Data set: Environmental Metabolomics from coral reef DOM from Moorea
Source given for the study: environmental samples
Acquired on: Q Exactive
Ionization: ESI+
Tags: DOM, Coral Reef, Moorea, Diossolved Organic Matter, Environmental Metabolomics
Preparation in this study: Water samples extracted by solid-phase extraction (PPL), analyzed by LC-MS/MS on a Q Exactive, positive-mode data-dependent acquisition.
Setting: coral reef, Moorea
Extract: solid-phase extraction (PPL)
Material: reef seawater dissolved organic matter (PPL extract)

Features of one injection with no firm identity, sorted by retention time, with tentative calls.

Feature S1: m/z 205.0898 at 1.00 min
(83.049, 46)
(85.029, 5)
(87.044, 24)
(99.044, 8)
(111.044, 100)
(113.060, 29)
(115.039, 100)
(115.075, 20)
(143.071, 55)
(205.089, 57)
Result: Best ion formula, uncertain: C9H17O3S+. (p = 0.60).
Fragment ions: 83.049 = C5H7O+ loss of C4H10O2S; 85.029 = C4H5O2+ loss of C5H12OS; 87.044 = C4H7O2+ loss of C5H10OS; 99.044 = C5H7O2+ loss of C4H10OS; 111.044 = C6H7O2+ loss of C3H10OS; 113.060 = C6H9O2+ loss of C3H8OS; 115.039 = C5H7O3+ loss of C4H10S; 115.075 = C6H11O2+ loss of C3H6OS; 143.071 = C7H11O3+ loss of C2H6S; 205.089 = C9H17O3S+ precursor
Chance of each structure for C9H17O3S [M]+: 14% COC(=O)CCC(=O)CC[S+](C)C (in silico); 86% other

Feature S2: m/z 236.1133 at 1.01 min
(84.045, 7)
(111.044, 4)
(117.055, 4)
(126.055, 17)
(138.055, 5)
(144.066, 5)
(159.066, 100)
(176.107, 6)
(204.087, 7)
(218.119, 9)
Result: Likely triacetin, CC(=O)OCC(COC(C)=O)OC(C)=O (C9H14O6, [M+NH4]+). (p = 0.78).
Fragment ions: 111.044 = C6H7O2+ loss of C3H11NO4; 117.055 = C5H9O3+ loss of C4H9NO3; 159.066 = C7H11O4+ loss of C2H7NO2; 204.087 = C8H14NO5+ loss of CH4O
Chance of each structure for C9H14O6 [M+NH4]+: 78% triacetin, CC(=O)OCC(COC(C)=O)OC(C)=O; 4% 1,1-diacetyloxypropan-2-yl acetate, CC(=O)OC(C)C(OC(C)=O)OC(C)=O; 18% other

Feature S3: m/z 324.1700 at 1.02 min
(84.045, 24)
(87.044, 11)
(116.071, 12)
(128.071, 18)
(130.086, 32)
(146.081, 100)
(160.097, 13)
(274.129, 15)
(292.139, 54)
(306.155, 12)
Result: Fragments with one fitting formula: 160.097 C7H14NO3+, 146.081 C6H12NO3+, 130.086 C6H12NO2+, 128.071 C6H10NO2+, 116.071 C5H10NO2+, 87.044 C4H7O2+, 84.045 C4H6NO+.

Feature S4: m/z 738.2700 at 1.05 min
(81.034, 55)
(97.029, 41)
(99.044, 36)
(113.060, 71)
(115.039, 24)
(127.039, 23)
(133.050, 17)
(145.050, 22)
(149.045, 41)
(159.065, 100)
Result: C27H48NO22+; most likely C27H44O22 as [M+NH4]+. No structure assigned. (p = 0.81).
Fragment ions: 81.034 = C5H5O+; 97.029 = C5H5O2+; 99.044 = C5H7O2+; 113.060 = C6H9O2+; 115.039 = C5H7O3+; 127.039 = C6H7O3+; 133.050 = C5H9O4+; 145.050 = C6H9O4+; 149.045 = C5H9O5+; 159.065 = C7H11O4+

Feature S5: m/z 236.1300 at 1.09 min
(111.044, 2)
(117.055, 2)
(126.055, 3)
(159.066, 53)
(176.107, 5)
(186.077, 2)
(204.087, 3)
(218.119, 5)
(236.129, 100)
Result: Best ion formula, uncertain: C13H18NO3+.

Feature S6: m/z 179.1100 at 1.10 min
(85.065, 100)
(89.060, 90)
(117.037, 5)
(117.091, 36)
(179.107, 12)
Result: Tentative formulas, best first: C8H19O2S+ 0.74. If right, neutral C8H18O2S, [M+H]+. Under C8H19O2S+: main product ions: 117.091 C6H13O2+, 117.037 C5H9OS+, 85.065 C5H9O+.

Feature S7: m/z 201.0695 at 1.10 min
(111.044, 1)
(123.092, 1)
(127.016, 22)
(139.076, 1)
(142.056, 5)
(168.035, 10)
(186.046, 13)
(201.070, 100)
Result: C8H13N2O2S+; most likely C8H12N2O2S as [M+H]+. No structure assigned. (p = 0.84).
Fragment ions: 111.044 = C6H7O2+ loss of C2H6N2S; 123.092 = C7H11N2+ loss of CH2O2S; 139.076 = C8H11O2+ loss of H2N2S; 168.035 = C7H8N2OS+•; 186.046 = C7H10N2O2S+•; 201.070 = C8H13N2O2S+ precursor

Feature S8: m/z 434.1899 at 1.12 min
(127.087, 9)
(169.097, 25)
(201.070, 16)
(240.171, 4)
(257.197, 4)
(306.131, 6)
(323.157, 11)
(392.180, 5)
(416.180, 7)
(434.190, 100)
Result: C17H32N5O4S2+; most likely C17H31N5O4S2 as [M+H]+. No structure assigned. Class: Carboxylic acids and derivatives. (p = 0.86).
Fragment ions: 127.087 = C6H11N2O+; 169.097 = C8H13N2O2+; 240.171 = C12H22N3O2+ loss of C5H10N2O2S2; 257.197 = C12H25N4O2+ loss of C5H7NO2S2; 306.131 = C12H24N3O2S2+ loss of C5H8N2O2; 323.157 = C12H27N4O2S2+ loss of C5H5NO2; 392.180 = C15H30N5O3S2+ loss of C2H2O; 416.180 = C17H30N5O3S2+ loss of H2O; 434.190 = C17H32N5O4S2+ precursor

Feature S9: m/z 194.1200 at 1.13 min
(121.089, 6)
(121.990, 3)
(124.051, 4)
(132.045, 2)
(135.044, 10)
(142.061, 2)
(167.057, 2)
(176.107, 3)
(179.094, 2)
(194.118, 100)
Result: C11H16NO2+; most likely C11H15NO2 as [M+H]+. No structure assigned. (p = 0.86).
Fragment ions: 121.089 = C8H11N+•; 132.045 = C8H6NO+ loss of C3H10O; 135.044 = C8H7O2+ loss of C3H9N; 176.107 = C11H14NO+ loss of H2O; 179.094 = C10H13NO2+•; 194.118 = C11H16NO2+ precursor

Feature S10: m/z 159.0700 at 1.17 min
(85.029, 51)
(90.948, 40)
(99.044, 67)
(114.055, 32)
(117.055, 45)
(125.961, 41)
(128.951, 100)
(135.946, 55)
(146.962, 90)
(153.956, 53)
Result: Likely inorganic or metal-containing ion. A better scan would help confirm this. (p = 0.78)

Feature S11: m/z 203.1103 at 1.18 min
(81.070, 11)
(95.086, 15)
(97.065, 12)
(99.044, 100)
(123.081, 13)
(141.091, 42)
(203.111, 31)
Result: Best ion formula, uncertain: C10H19O2S+. (p = 0.82).
Fragment ions: 81.070 = C6H9+ loss of C4H10O2S; 95.086 = C7H11+ loss of C3H8O2S; 97.065 = C6H9O+ loss of C4H10OS; 99.044 = C5H7O2+ loss of C5H12S; 123.081 = C8H11O+ loss of C2H8OS; 141.091 = C8H13O2+ loss of C2H6S; 203.111 = C10H19O2S+ precursor

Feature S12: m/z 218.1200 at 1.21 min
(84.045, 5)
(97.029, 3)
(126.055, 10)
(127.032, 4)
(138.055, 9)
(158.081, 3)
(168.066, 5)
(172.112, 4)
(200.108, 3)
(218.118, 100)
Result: Best ion formula, uncertain: C13H16NO2+. (p = 0.80).
Fragment ions: 84.045 = C4H6NO+ loss of C9H10O; 97.029 = C5H5O2+ loss of C8H11N; 126.055 = C6H8NO2+ loss of C7H8; 138.055 = C7H8NO2+ loss of C6H8; 172.112 = C12H14N+ loss of CH2O2; 200.108 = C13H14NO+ loss of H2O; 218.118 = C13H16NO2+ precursor

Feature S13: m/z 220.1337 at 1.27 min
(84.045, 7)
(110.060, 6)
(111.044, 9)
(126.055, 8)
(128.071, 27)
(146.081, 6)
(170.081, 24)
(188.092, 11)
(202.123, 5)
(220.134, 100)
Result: C13H18NO2+; most likely C13H17NO2 as [M+H]+. No structure assigned. (p = 0.78).
Fragment ions: 84.045 = C4H6NO+ loss of C9H12O; 110.060 = C6H8NO+ loss of C7H10O; 111.044 = C6H7O2+ loss of C7H11N; 126.055 = C6H8NO2+ loss of C7H10; 128.071 = C6H10NO2+ loss of C7H8; 202.123 = C13H16NO+ loss of H2O; 220.134 = C13H18NO2+ precursor

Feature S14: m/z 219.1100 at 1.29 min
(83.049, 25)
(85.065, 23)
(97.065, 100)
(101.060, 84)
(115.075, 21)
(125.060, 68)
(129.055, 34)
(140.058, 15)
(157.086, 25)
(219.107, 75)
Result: Fragments with one fitting formula: 157.086 C8H13O3+, 125.060 C7H9O2+, 115.075 C6H11O2+, 101.060 C5H9O2+, 97.065 C6H9O+, 85.065 C5H9O+, 83.049 C5H7O+.

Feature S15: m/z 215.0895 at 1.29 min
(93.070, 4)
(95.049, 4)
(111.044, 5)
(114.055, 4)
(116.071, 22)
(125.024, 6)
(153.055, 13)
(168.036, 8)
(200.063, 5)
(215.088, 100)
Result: Best ion formula, uncertain: C8H16NaO5+. A better scan would help confirm this.

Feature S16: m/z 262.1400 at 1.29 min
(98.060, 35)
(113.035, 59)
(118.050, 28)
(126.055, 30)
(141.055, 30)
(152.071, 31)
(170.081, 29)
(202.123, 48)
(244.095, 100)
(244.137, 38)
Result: Fragments with one fitting formula: 170.081 C8H12NO3+, 152.071 C8H10NO2+, 141.055 C7H9O3+, 126.055 C6H8NO2+, 118.050 C4H8NO3+, 113.035 C4H5N2O2+, 98.060 C5H8NO+.

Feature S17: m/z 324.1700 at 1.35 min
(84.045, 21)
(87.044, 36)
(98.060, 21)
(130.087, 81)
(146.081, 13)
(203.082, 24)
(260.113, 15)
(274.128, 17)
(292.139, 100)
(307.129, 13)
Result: Fragments with one fitting formula: 146.081 C6H12NO3+, 130.087 C6H12NO2+, 98.060 C5H8NO+, 87.044 C4H7O2+, 84.045 C4H6NO+.

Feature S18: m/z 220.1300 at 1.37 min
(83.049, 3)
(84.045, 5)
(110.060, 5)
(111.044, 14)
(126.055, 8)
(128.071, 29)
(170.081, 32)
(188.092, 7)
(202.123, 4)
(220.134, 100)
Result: Tentative formulas, best first: C8H18N3O4+ 0.69. If right, neutral C8H17N3O4, [M+H]+. Under C8H18N3O4+: assigned ions: 128.071 C6H10NO2+, 126.055 C6H8NO2+, 111.044 C6H7O2+, 110.060 C6H8NO+, 84.045 C4H6NO+, 83.049 C5H7O+.

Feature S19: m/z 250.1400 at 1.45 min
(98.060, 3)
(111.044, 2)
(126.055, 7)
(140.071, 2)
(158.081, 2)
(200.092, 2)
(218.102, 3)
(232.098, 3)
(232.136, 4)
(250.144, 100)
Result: Fragments with one fitting formula: 158.081 C7H12NO3+, 140.071 C7H10NO2+, 126.055 C6H8NO2+, 111.044 C6H7O2+, 98.060 C5H8NO+.

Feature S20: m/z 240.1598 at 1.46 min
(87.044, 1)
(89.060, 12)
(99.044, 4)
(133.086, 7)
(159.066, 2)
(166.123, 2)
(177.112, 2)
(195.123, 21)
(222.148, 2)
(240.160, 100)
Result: Best ion formula, uncertain: C13H22NO3+. A better scan would help confirm this. (p = 0.80).
Fragment ions: 87.044 = C4H7O2+ loss of C9H15NO; 99.044 = C5H7O2+ loss of C8H15NO; 166.123 = C10H16NO+ loss of C3H6O2; 222.148 = C13H20NO2+ loss of H2O; 240.160 = C13H22NO3+ precursor

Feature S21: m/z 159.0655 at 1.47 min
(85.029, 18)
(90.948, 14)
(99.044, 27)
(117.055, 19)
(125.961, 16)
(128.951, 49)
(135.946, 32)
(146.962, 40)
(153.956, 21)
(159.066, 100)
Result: The ion is C7H11O4+. May be an in-source fragment. Much of the strong signal is not assigned to this ion.

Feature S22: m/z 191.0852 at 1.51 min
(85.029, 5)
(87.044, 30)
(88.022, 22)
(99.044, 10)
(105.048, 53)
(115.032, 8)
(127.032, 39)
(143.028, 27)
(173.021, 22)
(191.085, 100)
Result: Best ion formula, uncertain: C7H15N2O2S+. (p = 0.53).
Fragment ions: 85.029 = C4H5O2+ loss of C3H10N2S; 87.044 = C4H7O2+ loss of C3H8N2S; 88.022 = C3H6NS+ loss of C4H9NO2; 99.044 = C5H7O2+ loss of C2H8N2S; 105.048 = C3H9N2S+ loss of C4H6O2; 115.032 = C4H7N2S+ loss of C3H8O2; 127.032 = C5H7N2S+ loss of C2H8O2; 143.028 = C5H7N2OS+ loss of C2H8O; 191.085 = C7H15N2O2S+ precursor

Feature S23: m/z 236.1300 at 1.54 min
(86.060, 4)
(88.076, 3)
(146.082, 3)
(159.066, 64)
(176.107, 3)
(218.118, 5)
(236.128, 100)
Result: Best ion formula, uncertain: C13H18NO3+.

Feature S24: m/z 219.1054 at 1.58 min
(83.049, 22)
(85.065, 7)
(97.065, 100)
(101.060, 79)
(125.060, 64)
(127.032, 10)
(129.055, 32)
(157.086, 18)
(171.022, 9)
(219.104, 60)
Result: Best ion formula, uncertain: C10H19O3S+. (p = 0.88).
Fragment ions: 83.049 = C5H7O+ loss of C5H12O2S; 85.065 = C5H9O+ loss of C5H10O2S; 97.065 = C6H9O+ loss of C4H10O2S; 101.060 = C5H9O2+ loss of C5H10OS; 125.060 = C7H9O2+ loss of C3H10OS; 129.055 = C6H9O3+ loss of C4H10S; 157.086 = C8H13O3+ loss of C2H6S; 219.104 = C10H19O3S+ precursor

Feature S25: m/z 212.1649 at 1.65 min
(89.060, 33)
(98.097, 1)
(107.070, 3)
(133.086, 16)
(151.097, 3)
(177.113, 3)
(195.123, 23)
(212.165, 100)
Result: Best ion formula, uncertain: C12H22NO2+.

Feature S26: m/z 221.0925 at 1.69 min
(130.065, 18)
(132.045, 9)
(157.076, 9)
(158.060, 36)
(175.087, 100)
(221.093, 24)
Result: [M+H]+ of C11H12N2O3; best candidate, uncertain: Oxindolylalanine, NC(CC1C(=O)Nc2ccccc21)C(=O)O. Class: Indoles and derivatives. (p = 0.64).
Fragment ions: 130.065 = C9H8N+ loss of C2H5NO3; 132.045 = C8H6NO+ loss of C3H7NO2; 157.076 = C10H9N2+ loss of CH2O2 + H2O; 158.060 = C10H8NO+ loss of CH5NO2; 175.087 = C10H11N2O+ loss of CH2O2; 221.093 = C11H13N2O3+ precursor
Chance of each structure for C11H12N2O3 [M+H]+: 64% Oxindolylalanine, NC(CC1C(=O)Nc2ccccc21)C(=O)O; 4% O=C(O)C1CC2c3ccccc3NOC2N1; 4% 2-(3-amino-2-oxo-3,4-dihydro-1H-quinolin-4-yl)acetic acid, NC1C(=O)Nc2ccccc2C1CC(=O)O; 3% O=C(O)C1CC2(O)c3ccccc3NC2N1; 25% other

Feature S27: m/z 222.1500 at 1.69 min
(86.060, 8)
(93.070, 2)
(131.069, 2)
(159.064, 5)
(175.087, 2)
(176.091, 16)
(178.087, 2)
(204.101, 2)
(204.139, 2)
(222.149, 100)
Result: Best ion formula, uncertain: C13H20NO2+.

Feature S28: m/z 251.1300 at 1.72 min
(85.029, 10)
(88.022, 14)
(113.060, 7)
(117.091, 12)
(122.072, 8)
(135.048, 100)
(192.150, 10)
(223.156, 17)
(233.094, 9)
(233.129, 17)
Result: Fragments with one fitting formula: 117.091 C6H13O2+, 85.029 C4H5O2+.

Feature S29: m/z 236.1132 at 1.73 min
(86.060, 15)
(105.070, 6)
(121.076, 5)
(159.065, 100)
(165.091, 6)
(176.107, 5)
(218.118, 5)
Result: Likely triacetin, CC(=O)OCC(COC(C)=O)OC(C)=O (C9H14O6, [M+NH4]+). (p = 0.78).
Fragment ions: 105.070 = C8H9+ loss of CH9NO6; 159.065 = C7H11O4+ loss of C2H7NO2
Chance of each structure for C9H14O6 [M+NH4]+: 78% triacetin, CC(=O)OCC(COC(C)=O)OC(C)=O; 4% 1,1-diacetyloxypropan-2-yl acetate, CC(=O)OC(C)C(OC(C)=O)OC(C)=O; 18% other

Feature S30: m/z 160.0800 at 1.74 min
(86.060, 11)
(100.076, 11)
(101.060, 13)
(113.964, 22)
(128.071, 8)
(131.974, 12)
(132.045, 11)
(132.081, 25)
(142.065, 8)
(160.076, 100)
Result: Fragments with one fitting formula: 100.076 C5H10NO+, 86.060 C4H8NO+.
